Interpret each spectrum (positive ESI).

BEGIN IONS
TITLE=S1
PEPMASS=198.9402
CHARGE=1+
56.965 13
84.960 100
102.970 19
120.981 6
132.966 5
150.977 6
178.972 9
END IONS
Reads as inorganic or metal-containing ion. Elutes at 1.2 min.

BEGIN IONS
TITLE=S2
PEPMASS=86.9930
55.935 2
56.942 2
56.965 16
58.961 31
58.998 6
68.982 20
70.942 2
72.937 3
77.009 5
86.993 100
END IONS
Reads as inorganic or metal-containing ion. Elutes at 1.2 min.

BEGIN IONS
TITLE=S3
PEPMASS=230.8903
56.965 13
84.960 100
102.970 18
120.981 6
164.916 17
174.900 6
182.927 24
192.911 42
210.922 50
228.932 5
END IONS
Reads as inorganic or metal-containing ion. Elutes at 1.2 min.

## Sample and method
Organism or sample type: Mus musculus
MS platform: Orbitrap ID-X
Preparation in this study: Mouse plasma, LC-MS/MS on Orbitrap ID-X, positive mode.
Method: positive mode, Orbitrap ID-X
Time: 1 h
Material: plasma
Treatment: Bothrops atrox venom
Project: Snake Metabolomics bothrops Daboia
